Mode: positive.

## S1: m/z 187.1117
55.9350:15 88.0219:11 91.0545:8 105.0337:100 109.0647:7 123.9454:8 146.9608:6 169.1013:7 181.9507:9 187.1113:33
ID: Best ion formula, uncertain: C13H15O+. Another ion of the same compound would help confirm this. RT 4.2 min.
Fragment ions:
  187.1113 C13H15O+ precursor
  169.1013 C13H13+ loss of H2O
  109.0647 C7H9O+ loss of C6H6
  105.0337 C7H5O+ loss of C6H10
  91.0545 C7H7+ loss of C6H8O

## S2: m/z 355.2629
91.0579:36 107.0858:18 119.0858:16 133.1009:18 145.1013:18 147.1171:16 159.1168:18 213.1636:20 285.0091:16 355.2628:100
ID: Ion C24H35O2+, likely [M+H-2H2O]+ of C24H38O4; structure open. RT 4.3 min.
Ranked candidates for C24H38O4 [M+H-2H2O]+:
  Apocholic acid, CC(CCC(=O)O)C1CCC2=C3CCC4CC(O)CCC4(C)C3CC(O)C21C (19%)
  CC(CCC(=O)O)C1CCC2C3C(O)CC4CCC=CC4(C)C3CC(O)C12C (6%)
  not listed (75%)
Fragment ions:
  355.2628 C24H35O2+ precursor
  213.1636 C16H21+ loss of C8H14O2
  159.1168 C12H15+ loss of C12H20O2
  147.1171 C11H15+
  145.1013 C11H13+
  133.1009 C10H13+
  119.0858 C9H11+
  107.0858 C8H11+

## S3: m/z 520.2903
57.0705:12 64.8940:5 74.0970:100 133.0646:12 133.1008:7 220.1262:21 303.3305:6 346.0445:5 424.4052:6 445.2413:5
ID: Small ions: 133.0646 C9H9O+, 74.0970 C4H12N+. RT 4.3 min.

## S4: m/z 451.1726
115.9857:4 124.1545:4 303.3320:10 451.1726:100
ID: Best ion formula, uncertain: C24H28NaO7+. Another ion of the same compound would help confirm this. RT 4.4 min.

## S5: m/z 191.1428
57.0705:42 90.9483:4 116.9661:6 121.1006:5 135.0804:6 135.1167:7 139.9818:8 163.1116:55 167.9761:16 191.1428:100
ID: Ion formula C13H19O+; adduct and structure open. A better scan would help confirm this. RT 4.7 min.
Fragment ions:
  191.1428 C13H19O+ precursor
  163.1116 C11H15O+ loss of C2H4
  135.1167 C10H15+ loss of C3H4O
  135.0804 C9H11O+ loss of C4H8
  121.1006 C9H13+ loss of C4H6O
  57.0705 C4H9+ loss of C9H10O

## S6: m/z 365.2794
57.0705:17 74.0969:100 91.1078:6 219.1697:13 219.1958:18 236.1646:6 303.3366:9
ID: Best ion formula, uncertain: C21H37N2O3+. RT 4.7 min.
Fragment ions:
  236.1646 C14H22NO2+ loss of C7H15NO
  219.1958 C12H27O3+ loss of C9H10N2
  219.1697 C10H23N2O3+ loss of C11H14
  74.0969 C4H12N+
  57.0705 C4H9+

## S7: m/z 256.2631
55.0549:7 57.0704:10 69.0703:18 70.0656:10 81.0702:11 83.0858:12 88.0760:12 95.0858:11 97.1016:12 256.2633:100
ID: Tentatively Palmitamide, CCCCCCCCCCCCCCCC(N)=O or a related isomer (C16H33NO, [M+H]+). RT 4.7 min.
Ranked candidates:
  Palmitamide, CCCCCCCCCCCCCCCC(N)=O as [M+H]+ (57%)
  hexadec-11-en-2-one, CCCCC=CCCCCCCCCC(C)=O as [M+NH4]+ (4%)
  not listed (39%)
Fragment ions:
  256.2633 C16H34NO+ precursor
  97.1016 C7H13+ loss of C9H21NO
  95.0858 C7H11+ loss of C9H23NO
  88.0760 C4H10NO+ loss of C12H24
  83.0858 C6H11+ loss of C10H23NO
  81.0702 C6H9+ loss of C10H25NO
  70.0656 C4H8N+ loss of C12H26O
  69.0703 C5H9+ loss of C11H25NO
  57.0704 C4H9+ loss of C12H25NO
  55.0549 C4H7+

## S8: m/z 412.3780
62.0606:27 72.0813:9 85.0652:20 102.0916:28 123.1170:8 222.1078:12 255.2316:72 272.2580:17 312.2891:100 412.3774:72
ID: Ion C25H50NO3+, likely [M+H]+ of C25H49NO3; structure open. RT 4.8 min.
Ranked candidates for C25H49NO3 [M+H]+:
  CCCCCCCCCCCCCC(=O)OCCN1C(C)(C)CC(O)CC1(C)C (in silico) (18%)
  not listed (82%)
Fragment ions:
  412.3774 C25H50NO3+ precursor
  312.2891 C19H38NO2+ loss of C6H12O
  272.2580 C16H34NO2+ loss of C9H16O
  255.2316 C16H31O2+ loss of C9H19NO
  123.1170 C9H15+
  102.0916 C5H12NO+
  85.0652 C5H9O+
  72.0813 C4H10N+
  62.0606 C2H8NO+

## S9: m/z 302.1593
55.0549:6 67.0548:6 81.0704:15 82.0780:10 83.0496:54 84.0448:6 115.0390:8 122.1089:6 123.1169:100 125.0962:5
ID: Best ion formula, uncertain: C14H24NO6+. RT 4.9 min.
Fragment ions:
  125.0962 C8H13O+ loss of C6H11NO5
  123.1169 C9H15+ loss of C5H9NO6
  115.0390 C5H7O3+ loss of C9H17NO3
  84.0448 C4H6NO+
  83.0496 C5H7O+
  81.0704 C6H9+
  67.0548 C5H7+
  55.0549 C4H7+

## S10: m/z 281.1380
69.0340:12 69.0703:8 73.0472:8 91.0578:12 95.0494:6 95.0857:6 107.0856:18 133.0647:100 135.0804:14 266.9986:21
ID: Ion C15H21O5+, likely [M+H]+ of C15H20O5; structure open. RT 5.1 min.
Fragment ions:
  135.0804 C9H11O+ loss of C6H10O4
  133.0647 C9H9O+ loss of C6H12O4
  107.0856 C8H11+ loss of C7H10O5
  95.0857 C7H11+ loss of C8H10O5
  95.0494 C6H7O+ loss of C9H14O4
  69.0703 C5H9+
  69.0340 C4H5O+

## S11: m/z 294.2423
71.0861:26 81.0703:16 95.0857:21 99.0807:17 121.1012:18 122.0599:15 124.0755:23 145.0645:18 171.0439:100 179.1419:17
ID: Ion formula C18H32NO2+; adduct and structure open. RT 5.2 min.
Fragment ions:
  145.0645 C10H9O+ loss of C8H23NO
  121.1012 C9H13+ loss of C9H19NO2
  99.0807 C6H11O+ loss of C12H21NO
  95.0857 C7H11+ loss of C11H21NO2
  81.0703 C6H9+
  71.0861 C5H11+

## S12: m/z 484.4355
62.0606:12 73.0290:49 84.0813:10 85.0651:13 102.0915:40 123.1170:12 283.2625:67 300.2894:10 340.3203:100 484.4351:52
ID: Best ion formula, uncertain: C29H58NO4+. RT 5.2 min.
Fragment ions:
  484.4351 C29H58NO4+ precursor
  300.2894 C18H38NO2+ loss of C11H20O2
  283.2625 C18H35O2+
  123.1170 C9H15+
  102.0915 C5H12NO+
  85.0651 C5H9O+
  84.0813 C5H10N+
  73.0290 C3H5O2+
  62.0606 C2H8NO+

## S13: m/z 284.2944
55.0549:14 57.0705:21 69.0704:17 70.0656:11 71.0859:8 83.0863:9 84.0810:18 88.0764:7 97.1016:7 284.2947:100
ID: Ion C18H38NO+, likely [M+H]+ of C18H37NO; structure open. RT 5.2 min.
Ranked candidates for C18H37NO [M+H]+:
  N-octadecylidenehydroxylamine, CCCCCCCCCCCCCCCCCC=NO (18%)
  not listed (82%)
Fragment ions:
  284.2947 C18H38NO+ precursor
  97.1016 C7H13+ loss of C11H25NO
  88.0764 C4H10NO+ loss of C14H28
  84.0810 C5H10N+
  83.0863 C6H11+
  71.0859 C5H11+
  70.0656 C4H8N+
  69.0704 C5H9+
  57.0705 C4H9+
  55.0549 C4H7+

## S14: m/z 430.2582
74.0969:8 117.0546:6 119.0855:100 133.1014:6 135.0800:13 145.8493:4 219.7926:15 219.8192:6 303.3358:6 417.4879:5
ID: Ranked ion formulas (unconfirmed): C25H36NO5+ (51% of fragment height). Under C25H36NO5+: assigned ions: 135.0800 C9H11O+, 133.1014 C10H13+, 119.0855 C9H11+, 117.0546 C5H9O3+, 74.0969 C4H12N+. RT 5.2 min.

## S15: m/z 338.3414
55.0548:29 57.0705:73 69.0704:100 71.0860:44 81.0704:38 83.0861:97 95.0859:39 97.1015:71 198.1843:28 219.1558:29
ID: Ion C22H44NO+, likely [M+H]+ of C22H43NO; structure open. RT 5.3 min.
Fragment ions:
  97.1015 C7H13+
  95.0859 C7H11+
  83.0861 C6H11+
  81.0704 C6H9+
  71.0860 C5H11+
  69.0704 C5H9+
  57.0705 C4H9+
  55.0548 C4H7+

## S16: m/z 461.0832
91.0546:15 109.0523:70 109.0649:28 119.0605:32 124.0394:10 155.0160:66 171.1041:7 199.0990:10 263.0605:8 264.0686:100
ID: Tentatively Pergafast 201, Cc1ccc(S(=O)(=O)NC(=O)Nc2cccc(OS(=O)(=O)c3ccc(C)cc3)c2)cc1 (C21H20N2O6S2, [M+H]+). Likely class: Benzene and substituted derivatives. RT 5.3 min.
Ranked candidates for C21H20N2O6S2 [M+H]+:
  Pergafast 201, Cc1ccc(S(=O)(=O)NC(=O)Nc2cccc(OS(=O)(=O)c3ccc(C)cc3)c2)cc1 (65%)
  not listed (35%)
Fragment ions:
  155.0160 C7H7O2S+
  124.0394 C6H6NO2+
  119.0605 C7H7N2+
  109.0649 C7H9O+
  109.0523 C6H7NO+•
  91.0546 C7H7+

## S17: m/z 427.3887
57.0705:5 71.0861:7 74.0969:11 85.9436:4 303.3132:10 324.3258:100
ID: Ion C25H51N2O3+, likely [M+H]+ of C25H50N2O3; structure open. RT 5.5 min.
Ranked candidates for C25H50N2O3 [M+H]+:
  carboxymethyl-dimethyl-[3-(octadecanoylamino)propyl]azanium, CCCCCCCCCCCCCCCCCC(=O)NCCC[N+](C)(C)CC(=O)[O-] (16%)
  not listed (84%)
Fragment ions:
  324.3258 C21H42NO+ loss of C4H9NO2
  74.0969 C4H12N+
  71.0861 C5H11+
  57.0705 C4H9+

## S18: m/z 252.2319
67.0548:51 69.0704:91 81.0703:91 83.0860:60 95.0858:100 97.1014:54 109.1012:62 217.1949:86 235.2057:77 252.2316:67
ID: A weak lead: FA 16:2 amide, C16H29NO, [M+H]+. RT 5.6 min.
Fragment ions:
  252.2316 C16H30NO+ precursor
  235.2057 C16H27O+ loss of NH3
  217.1949 C16H25+ loss of H2O + NH3
  109.1012 C8H13+ loss of C8H17NO
  97.1014 C7H13+ loss of C9H17NO
  95.0858 C7H11+ loss of C9H19NO
  83.0860 C6H11+ loss of C10H19NO
  81.0703 C6H9+ loss of C10H21NO
  69.0704 C5H9+ loss of C11H21NO
  67.0548 C5H7+ loss of C11H23NO

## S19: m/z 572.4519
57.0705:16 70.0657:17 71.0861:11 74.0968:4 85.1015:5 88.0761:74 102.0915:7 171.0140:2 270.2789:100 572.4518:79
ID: Best ion formula, uncertain: C32H62NO7+. Another ion of the same compound would help confirm this. RT 5.6 min.
Fragment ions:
  572.4518 C32H62NO7+ precursor
  270.2789 C17H36NO+
  102.0915 C5H12NO+
  88.0761 C4H10NO+
  85.1015 C6H13+
  74.0968 C4H12N+
  71.0861 C5H11+
  70.0657 C4H8N+
  57.0705 C4H9+

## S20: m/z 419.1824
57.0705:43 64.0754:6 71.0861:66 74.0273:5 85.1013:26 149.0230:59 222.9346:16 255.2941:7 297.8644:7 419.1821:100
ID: Ion C24H28NaO5+, likely [M+Na]+ of C24H28O5; structure open. Another ion of the same compound would help confirm this. RT 5.7 min.
Fragment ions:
  419.1821 C24H28NaO5+ precursor
  149.0230 C8H5O3+
  85.1013 C6H13+
  71.0861 C5H11+
  57.0705 C4H9+

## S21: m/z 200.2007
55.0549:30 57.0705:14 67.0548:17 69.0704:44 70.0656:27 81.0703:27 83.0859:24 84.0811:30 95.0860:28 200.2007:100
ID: Ion C12H26NO+, likely [M+H]+ of C12H25NO; structure open. RT 5.7 min.
Fragment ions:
  200.2007 C12H26NO+ precursor
  95.0860 C7H11+ loss of C5H15NO
  84.0811 C5H10N+ loss of C7H16O
  83.0859 C6H11+ loss of C6H15NO
  81.0703 C6H9+ loss of C6H17NO
  70.0656 C4H8N+ loss of C8H18O
  69.0704 C5H9+ loss of C7H17NO
  67.0548 C5H7+ loss of C7H19NO
  57.0705 C4H9+ loss of C8H17NO
  55.0549 C4H7+ loss of C8H19NO

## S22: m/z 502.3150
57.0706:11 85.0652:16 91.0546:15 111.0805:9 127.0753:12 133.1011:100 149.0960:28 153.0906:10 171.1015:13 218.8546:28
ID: [M+NH4]+ of C29H40O6, probably CCCc1ccc(C2OC(C(O)CO)C3OC(c4ccc(CCC)cc4)OC(CCC)C3O2)cc1. Likely class: Benzene and substituted derivatives. RT 5.8 min.
Ranked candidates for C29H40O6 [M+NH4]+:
  CCCc1ccc(C2OC(C(O)CO)C3OC(c4ccc(CCC)cc4)OC(CCC)C3O2)cc1 (77%)
  not listed (23%)
Fragment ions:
  171.1015 C9H15O3+
  153.0906 C9H13O2+
  149.0960 C10H13O+
  133.1011 C10H13+
  127.0753 C7H11O2+
  111.0805 C7H11O+
  91.0546 C7H7+ benzyl/tropylium
  85.0652 C5H9O+
  57.0706 C4H9+

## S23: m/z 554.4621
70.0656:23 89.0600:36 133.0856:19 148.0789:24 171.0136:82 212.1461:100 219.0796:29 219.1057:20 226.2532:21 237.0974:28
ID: Ion formula C29H64NO8+; adduct and structure open. A better scan would help confirm this. RT 5.8 min.
Fragment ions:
  237.0974 C9H17O7+
  226.2532 C15H32N+
  171.0136 C3H7O8+

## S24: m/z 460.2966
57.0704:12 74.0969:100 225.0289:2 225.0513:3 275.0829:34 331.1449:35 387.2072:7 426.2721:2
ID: Small ions: 74.0969 C4H12N+, 57.0704 C4H9+. RT 5.8 min.

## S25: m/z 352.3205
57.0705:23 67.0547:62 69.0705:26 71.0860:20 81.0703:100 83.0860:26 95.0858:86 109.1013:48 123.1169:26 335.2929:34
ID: A weak lead: FA 22:3, C22H38O2, [M+NH4]+. RT 5.9 min.
Fragment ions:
  123.1169 C9H15+
  109.1013 C8H13+
  95.0858 C7H11+
  83.0860 C6H11+
  81.0703 C6H9+
  71.0860 C5H11+
  69.0705 C5H9+
  67.0547 C5H7+
  57.0705 C4H9+

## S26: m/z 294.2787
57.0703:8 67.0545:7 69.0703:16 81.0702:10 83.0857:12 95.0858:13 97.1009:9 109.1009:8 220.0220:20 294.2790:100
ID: Ion formula C19H36NO+; adduct and structure open. RT 5.9 min.
Fragment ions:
  294.2790 C19H36NO+ precursor
  109.1009 C8H13+ loss of C11H23NO
  97.1009 C7H13+ loss of C12H23NO
  95.0858 C7H11+ loss of C12H25NO
  83.0857 C6H11+
  81.0702 C6H9+
  69.0703 C5H9+
  67.0545 C5H7+
  57.0703 C4H9+

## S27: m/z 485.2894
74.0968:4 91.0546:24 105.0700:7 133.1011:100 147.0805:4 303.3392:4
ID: [M+H]+ of C29H40O6, probably CCCc1ccc(C2OC(C(O)CO)C3OC(c4ccc(CCC)cc4)OC(CCC)C3O2)cc1. RT 6.0 min.
Ranked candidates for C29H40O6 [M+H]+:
  CCCc1ccc(C2OC(C(O)CO)C3OC(c4ccc(CCC)cc4)OC(CCC)C3O2)cc1 (87%)
  not listed (13%)
Fragment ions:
  133.1011 C10H13+
  105.0700 C8H9+
  91.0546 C7H7+ benzyl/tropylium

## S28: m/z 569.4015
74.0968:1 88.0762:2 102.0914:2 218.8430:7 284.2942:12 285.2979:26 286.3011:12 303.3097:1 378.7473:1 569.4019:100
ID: Small ions: 102.0914 C5H12NO+, 88.0762 C4H10NO+. RT 6.1 min.

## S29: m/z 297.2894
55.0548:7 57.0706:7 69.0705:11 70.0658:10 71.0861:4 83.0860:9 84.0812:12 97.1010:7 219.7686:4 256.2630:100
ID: Best ion formula, uncertain: C18H37N2O+. RT 6.2 min.
Fragment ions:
  256.2630 C16H34NO+ loss of C2H3N
  97.1010 C7H13+
  84.0812 C5H10N+
  83.0860 C6H11+
  71.0861 C5H11+
  70.0658 C4H8N+
  69.0705 C5H9+
  57.0706 C4H9+
  55.0548 C4H7+

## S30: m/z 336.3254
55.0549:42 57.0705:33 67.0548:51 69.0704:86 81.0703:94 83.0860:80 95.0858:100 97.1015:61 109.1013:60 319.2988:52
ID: A weak lead: FA 22:2 amide, C22H41NO, [M+H]+. RT 6.2 min.
Fragment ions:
  109.1013 C8H13+
  97.1015 C7H13+
  95.0858 C7H11+
  83.0860 C6H11+
  81.0703 C6H9+
  69.0704 C5H9+
  67.0548 C5H7+
  57.0705 C4H9+
  55.0549 C4H7+

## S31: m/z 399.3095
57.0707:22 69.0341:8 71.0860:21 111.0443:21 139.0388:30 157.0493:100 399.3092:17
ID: Ion C23H43O5+, likely [M+H]+ of C23H42O5; structure open. RT 6.2 min.
Fragment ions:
  399.3092 C23H43O5+ precursor
  157.0493 C7H9O4+
  139.0388 C7H7O3+
  111.0443 C6H7O2+
  71.0860 C5H11+
  69.0341 C4H5O+
  57.0707 C4H9+

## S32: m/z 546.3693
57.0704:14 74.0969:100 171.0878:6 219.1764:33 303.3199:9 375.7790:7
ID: Small ions: 171.0878 C6H11N4O2+, 74.0969 C4H12N+, 57.0704 C4H9+. RT 6.2 min.

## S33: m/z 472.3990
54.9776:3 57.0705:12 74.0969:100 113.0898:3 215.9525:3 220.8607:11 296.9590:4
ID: Best ion formula, uncertain: C27H54NO5+. RT 6.2 min.
Fragment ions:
  74.0969 C4H12N+
  57.0705 C4H9+

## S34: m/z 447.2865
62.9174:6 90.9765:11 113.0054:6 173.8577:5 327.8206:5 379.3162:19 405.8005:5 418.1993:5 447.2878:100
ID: Ion formula C28H40NaO3+; adduct and structure open. Another ion of the same compound would help confirm this. RT 6.2 min.

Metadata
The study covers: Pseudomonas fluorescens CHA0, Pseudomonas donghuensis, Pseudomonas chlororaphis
Mass spectrometer: Q Exactive HF
Preparation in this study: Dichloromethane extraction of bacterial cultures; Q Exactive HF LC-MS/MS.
Extract: dichloromethane
Project: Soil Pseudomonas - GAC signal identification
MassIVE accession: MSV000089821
